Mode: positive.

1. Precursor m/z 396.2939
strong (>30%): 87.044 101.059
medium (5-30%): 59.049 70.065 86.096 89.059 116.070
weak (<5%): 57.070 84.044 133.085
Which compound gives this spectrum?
Ion C19H42NO7+, likely [M+NH4]+ of C19H38O7; structure open. Confidence 0.83. Elutes at 11.8 min.
Annotated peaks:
101.059: C5H9O2+
89.059: C4H9O2+
87.044: C4H7O2+
59.049: C3H7O+
57.070: C4H9+

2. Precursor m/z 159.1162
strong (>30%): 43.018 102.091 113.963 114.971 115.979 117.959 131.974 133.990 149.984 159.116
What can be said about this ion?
Tentative composition C12H15+. May be an in-source fragment. Much of the strong signal is not assigned to this ion. Elutes at 11.2 min.

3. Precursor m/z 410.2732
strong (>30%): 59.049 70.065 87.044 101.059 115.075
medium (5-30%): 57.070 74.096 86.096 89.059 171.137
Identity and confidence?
Candidate ion formulas, none certain: C19H40NO8+, score 0.75. Under C19H40NO8+: assigned ions: 171.137 C10H19O2+, 115.075 C6H11O2+, 101.059 C5H9O2+, 89.059 C4H9O2+, 87.044 C4H7O2+, 59.049 C3H7O+, 57.070 C4H9+. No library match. Elutes at 11.5 min.

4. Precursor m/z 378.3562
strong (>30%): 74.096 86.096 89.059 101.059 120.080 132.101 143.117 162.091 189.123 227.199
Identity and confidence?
Small ions: 143.117 C7H15N2O+, 132.101 C6H14NO2+, 120.080 C8H10N+, 101.059 C5H9O2+, 89.059 C4H9O2+, 86.096 C5H12N+, 74.096 C4H12N+. Commonly read as 120.080 (phenylalanine immonium), 89.059 (polyethylene glycol unit), 86.096 (leucine or isoleucine immonium), though other structures fit. No formula scored well. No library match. Elutes at 11.8 min.

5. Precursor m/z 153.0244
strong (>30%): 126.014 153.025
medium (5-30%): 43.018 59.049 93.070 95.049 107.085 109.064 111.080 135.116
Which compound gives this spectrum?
Mass differences fit HCN to 126.014. No formula scored well. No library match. Elutes at 11.3 min.

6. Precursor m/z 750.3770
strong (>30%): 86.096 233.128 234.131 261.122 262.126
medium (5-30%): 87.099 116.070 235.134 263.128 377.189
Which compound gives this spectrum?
Small ions: 116.070 C5H10NO2+, 86.096 C5H12N+. Commonly read as 86.096 (leucine or isoleucine immonium), though other structures fit. No formula scored well. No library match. Elutes at 11.5 min.

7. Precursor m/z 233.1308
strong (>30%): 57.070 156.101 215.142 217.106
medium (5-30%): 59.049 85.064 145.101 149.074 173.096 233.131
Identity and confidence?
Tentative composition C10H21N2O2S+. Confidence 0.75. Elutes at 11.6 min.
Annotated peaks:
233.131: C10H21N2O2S+ precursor
156.101: C8H14NO2+ loss of C2H7NS
149.074: C5H13N2OS+ loss of C5H8O
85.064: C5H9O+
59.049: C3H7O+
57.070: C4H9+

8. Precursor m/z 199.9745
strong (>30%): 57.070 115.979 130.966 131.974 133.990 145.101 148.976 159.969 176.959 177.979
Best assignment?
Reads as inorganic or metal-containing ion. Confidence 0.80. Elutes at 11.7 min.

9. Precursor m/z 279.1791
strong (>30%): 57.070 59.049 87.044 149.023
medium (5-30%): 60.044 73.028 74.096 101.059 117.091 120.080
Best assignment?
Small ions: 117.091 C6H13O2+, 101.059 C5H9O2+, 87.044 C4H7O2+, 74.096 C4H12N+, 73.028 C3H5O2+, 60.044 C2H6NO+, 59.049 C3H7O+, 57.070 C4H9+. No formula scored well. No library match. Elutes at 11.3 min.

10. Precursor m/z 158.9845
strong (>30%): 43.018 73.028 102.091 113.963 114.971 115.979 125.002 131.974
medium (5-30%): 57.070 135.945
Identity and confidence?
Reads as iron adduct ion (FeC3H7N2O2+). Confidence 0.97. Elutes at 11.5 min.

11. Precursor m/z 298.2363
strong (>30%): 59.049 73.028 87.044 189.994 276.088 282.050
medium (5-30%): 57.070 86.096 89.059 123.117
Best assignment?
Composition C17H32NO3+; not identified further. Confidence 0.97. Elutes at 11.6 min.
Annotated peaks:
123.117: C9H15+
87.044: C4H7O2+
73.028: C3H5O2+
59.049: C3H7O+
57.070: C4H9+

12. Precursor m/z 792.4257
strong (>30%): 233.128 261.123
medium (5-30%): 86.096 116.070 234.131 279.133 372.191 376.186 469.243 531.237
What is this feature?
Small ions: 116.070 C5H10NO2+, 86.096 C5H12N+. Commonly read as 86.096 (leucine or isoleucine immonium), though other structures fit. No formula scored well. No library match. Elutes at 11.4 min.

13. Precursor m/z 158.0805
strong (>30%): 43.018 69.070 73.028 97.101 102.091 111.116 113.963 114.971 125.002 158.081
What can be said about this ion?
Tentative composition C7H12NO3+. The call may need more than this one scan. Elutes at 11.1 min.

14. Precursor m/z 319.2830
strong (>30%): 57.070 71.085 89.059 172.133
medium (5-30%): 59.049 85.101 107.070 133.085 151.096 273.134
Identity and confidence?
[M+H]+ of C18H38O4; probably Triethylene Glycol Monododecyl Ether, CCCCCCCCCCCCOCCOCCOCCO or a near isomer. Likely class: Organooxygen compounds. Confidence 0.75. Elutes at 11.7 min.
Chance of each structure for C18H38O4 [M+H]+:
Triethylene Glycol Monododecyl Ether, CCCCCCCCCCCCOCCOCCOCCO: 75%
none of these: 25%
Annotated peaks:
151.096: C6H15O4+
107.070: C4H11O3+
85.101: C6H13+
71.085: C5H11+
59.049: C3H7O+
57.070: C4H9+

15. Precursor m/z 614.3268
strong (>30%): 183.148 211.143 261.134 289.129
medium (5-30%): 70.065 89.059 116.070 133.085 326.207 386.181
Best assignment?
Tentative composition C30H44N7O7+. Confidence 0.57. Elutes at 11.6 min.
Annotated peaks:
386.181: C19H24N5O4+
289.129: C14H17N4O3+
261.134: C13H17N4O2+
211.143: C11H19N2O2+
183.148: C10H19N2O+
116.070: C5H10NO2+
70.065: C4H8N+

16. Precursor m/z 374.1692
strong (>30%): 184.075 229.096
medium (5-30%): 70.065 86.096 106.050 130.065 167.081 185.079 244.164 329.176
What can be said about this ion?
Candidate ion formulas, none certain: C19H24N3O5+, score 0.84. Top candidate: [M+H]+ of C19H23N3O5. Under C19H24N3O5+: assigned ions: 229.096 C13H13N2O2+, 184.075 C12H10NO+, 167.081 C8H11N2O2+, 130.065 C9H8N+, 106.050 C3H8NO3+, 86.096 C5H12N+, 70.065 C4H8N+. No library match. Elutes at 11.4 min.

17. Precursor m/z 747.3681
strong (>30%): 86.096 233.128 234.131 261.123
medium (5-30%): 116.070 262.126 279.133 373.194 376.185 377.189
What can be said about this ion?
Ion C39H51N6O9+, likely [M+H]+ of C39H50N6O9; structure open. Confidence 0.83. Elutes at 11.4 min.
Annotated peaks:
377.189: C28H25O+
376.185: C19H26N3O5+
373.194: C29H25+
279.133: C14H19N2O4+
261.123: C14H17N2O3+
233.128: C13H17N2O2+
116.070: C5H10NO2+
86.096: C5H12N+

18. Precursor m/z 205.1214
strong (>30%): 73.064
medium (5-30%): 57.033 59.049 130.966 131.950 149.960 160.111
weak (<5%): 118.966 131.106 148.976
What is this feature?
Ion C13H17O2+, likely [M+H]+ of C13H16O2; structure open. Confidence 0.78. Elutes at 11.5 min.
Chance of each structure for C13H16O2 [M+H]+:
4-methyl-2-[(E)-2-phenylethenyl]-1,3-dioxane, CC1CCOC(C=Cc2ccccc2)O1: 29%
2-phenylmethoxyhex-4-en-3-one, CC=CC(=O)C(C)OCc1ccccc1: 5%
2-ethenyl-3-(1-phenylmethoxyethyl)oxirane, C=CC1OC1C(C)OCc1ccccc1: 4%
none of these: 62%
Annotated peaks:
73.064: C4H9O+
59.049: C3H7O+
57.033: C3H5O+

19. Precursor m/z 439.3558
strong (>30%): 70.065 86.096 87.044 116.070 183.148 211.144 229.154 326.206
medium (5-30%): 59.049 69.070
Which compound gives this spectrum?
Small ions: 116.070 C5H10NO2+, 87.044 C4H7O2+, 86.096 C5H12N+, 70.065 C4H8N+, 69.070 C5H9+, 59.049 C3H7O+. Commonly read as 86.096 (leucine or isoleucine immonium), 70.065 (proline immonium), though other structures fit. No formula scored well. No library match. Elutes at 11.5 min.

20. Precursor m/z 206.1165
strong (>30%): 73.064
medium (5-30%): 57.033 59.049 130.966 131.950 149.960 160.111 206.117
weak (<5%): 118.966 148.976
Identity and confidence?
Ion C12H16NO2+, likely [M+H]+ of C12H15NO2; structure open. Confidence 0.86. Elutes at 11.5 min.
Annotated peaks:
206.117: C12H16NO2+ precursor
160.111: C11H14N+ loss of CH2O2
73.064: C4H9O+
59.049: C3H7O+
57.033: C3H5O+

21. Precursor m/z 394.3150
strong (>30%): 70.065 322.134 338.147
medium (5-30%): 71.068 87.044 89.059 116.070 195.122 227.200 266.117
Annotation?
Tentative composition C20H44NO6+. Another ion of the same compound would help confirm this. Confidence 0.85. Elutes at 11.5 min.
Annotated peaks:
195.122: C8H19O5+
116.070: C5H10NO2+
89.059: C4H9O2+
87.044: C4H7O2+
70.065: C4H8N+

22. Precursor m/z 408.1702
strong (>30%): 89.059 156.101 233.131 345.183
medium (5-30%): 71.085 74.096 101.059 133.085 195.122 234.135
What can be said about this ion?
Small ions: 156.101 C8H14NO2+, 133.085 C6H13O3+, 101.059 C5H9O2+, 89.059 C4H9O2+, 74.096 C4H12N+, 71.085 C5H11+. Commonly read as 133.085 (polyethylene glycol unit), 89.059 (polyethylene glycol unit), though other structures fit. No formula scored well. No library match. Elutes at 11.8 min.

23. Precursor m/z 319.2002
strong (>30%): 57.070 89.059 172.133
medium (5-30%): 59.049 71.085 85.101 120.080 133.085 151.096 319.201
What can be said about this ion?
Ion C18H27N2O3+, likely [M+H]+ of C18H26N2O3; structure open. Confidence 0.83. Elutes at 11.3 min.
Annotated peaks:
319.201: C18H27N2O3+ precursor
172.133: C9H18NO2+
120.080: C8H10N+
85.101: C6H13+
71.085: C5H11+
59.049: C3H7O+
57.070: C4H9+

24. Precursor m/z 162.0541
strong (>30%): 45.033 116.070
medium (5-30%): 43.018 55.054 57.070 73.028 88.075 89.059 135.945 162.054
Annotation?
Tentative composition C9H8NO2+. Much of the strong signal is not assigned to this ion. Elutes at 11.4 min.

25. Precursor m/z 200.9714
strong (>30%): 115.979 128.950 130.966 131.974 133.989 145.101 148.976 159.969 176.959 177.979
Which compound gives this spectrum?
Reads as inorganic or metal-containing ion. Confidence 0.80. Elutes at 11.9 min.

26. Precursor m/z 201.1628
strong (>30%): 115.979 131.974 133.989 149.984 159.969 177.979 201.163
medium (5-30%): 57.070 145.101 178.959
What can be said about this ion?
Tentative composition C15H21+. Much of the strong signal is not assigned to this ion. Elutes at 11.5 min.

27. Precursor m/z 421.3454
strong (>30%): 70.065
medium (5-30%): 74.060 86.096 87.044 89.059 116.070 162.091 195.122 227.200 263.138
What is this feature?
Small ions: 116.070 C5H10NO2+, 89.059 C4H9O2+, 87.044 C4H7O2+, 86.096 C5H12N+, 74.060 C3H8NO+, 70.065 C4H8N+. Commonly read as 89.059 (polyethylene glycol unit), 70.065 (proline immonium), though other structures fit. No formula scored well. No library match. Elutes at 11.3 min.

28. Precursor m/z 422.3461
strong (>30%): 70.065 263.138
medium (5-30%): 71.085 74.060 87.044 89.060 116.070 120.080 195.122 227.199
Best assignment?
Tentative composition C22H48NO6+. The call may need more than this one scan. Confidence 0.69. Elutes at 11.2 min.
Annotated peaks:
227.199: C14H27O2+
195.122: C8H19O5+
87.044: C4H7O2+
71.085: C5H11+

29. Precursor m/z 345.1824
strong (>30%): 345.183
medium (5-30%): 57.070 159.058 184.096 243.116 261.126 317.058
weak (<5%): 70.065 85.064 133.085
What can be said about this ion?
Tentative composition C16H29N2O4S+. Confidence 0.52. Elutes at 11.8 min.
Annotated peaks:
345.183: C16H29N2O4S+ precursor
261.126: C11H21N2O3S+ loss of C5H8O
243.116: C11H19N2O2S+
184.096: C9H14NO3+
159.058: C6H11N2OS+
85.064: C5H9O+
70.065: C4H8N+
57.070: C4H9+

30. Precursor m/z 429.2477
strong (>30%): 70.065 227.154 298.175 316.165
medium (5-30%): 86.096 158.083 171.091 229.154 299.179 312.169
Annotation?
Tentative composition C23H33N4O4+. Confidence 0.64. Elutes at 11.8 min.
Annotated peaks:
316.165: C17H22N3O3+
312.169: C18H22N3O2+
298.175: C14H24N3O4+
229.154: C11H21N2O3+
227.154: C15H19N2+
171.091: C11H11N2+
158.083: C10H10N2+•
86.096: C5H12N+
70.065: C4H8N+

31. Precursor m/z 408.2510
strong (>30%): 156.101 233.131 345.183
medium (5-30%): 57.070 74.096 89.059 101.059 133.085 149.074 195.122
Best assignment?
Small ions: 156.101 C8H14NO2+, 133.085 C6H13O3+, 101.059 C5H9O2+, 89.059 C4H9O2+, 74.096 C4H12N+, 57.070 C4H9+. Commonly read as 89.059 (polyethylene glycol unit), though other structures fit. Candidate ion formulas, none certain: C26H34NO3+, score 0.16. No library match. Elutes at 11.8 min.

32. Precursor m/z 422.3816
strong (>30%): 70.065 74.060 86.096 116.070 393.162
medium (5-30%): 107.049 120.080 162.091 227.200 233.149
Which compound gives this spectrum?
Small ions: 120.080 C8H10N+, 116.070 C5H10NO2+, 107.049 C7H7O+, 86.096 C5H12N+, 74.060 C3H8NO+, 70.065 C4H8N+. Commonly read as 120.080 (phenylalanine immonium), 86.096 (leucine or isoleucine immonium), 70.065 (proline immonium), though other structures fit. No formula scored well. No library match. Elutes at 11.6 min.

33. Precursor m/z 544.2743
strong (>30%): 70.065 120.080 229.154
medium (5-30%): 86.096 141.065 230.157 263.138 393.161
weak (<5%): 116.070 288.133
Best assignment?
Ion C27H38N5O7+, likely [M+H]+ of C27H37N5O7; structure open. Likely class: Polypeptides. Confidence 0.87. Elutes at 11.4 min.
Annotated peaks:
288.133: C15H18N3O3+
263.138: C14H19N2O3+
229.154: C11H21N2O3+
141.065: C6H9N2O2+
120.080: C8H10N+
116.070: C5H10NO2+
86.096: C5H12N+
70.065: C4H8N+

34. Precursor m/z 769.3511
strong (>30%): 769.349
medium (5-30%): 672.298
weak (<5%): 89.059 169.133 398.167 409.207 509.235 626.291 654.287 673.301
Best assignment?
Ion C39H50N6NaO9+, likely [M+Na]+ of C39H50N6O9; structure open. Confidence 0.77. Elutes at 11.5 min.
Annotated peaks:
769.349: C39H50N6NaO9+ precursor
672.298: C34H43N5NaO8+ loss of C5H7NO
654.287: C34H41N5NaO7+
626.291: C33H41N5NaO6+
409.207: C19H29N4O6+
398.167: C19H25N3NaO5+
169.133: C9H17N2O+

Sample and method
Species: Archangium primigenium
MS platform: Orbitrap Fusion
Sample: method: Orbitrap Fusion
Data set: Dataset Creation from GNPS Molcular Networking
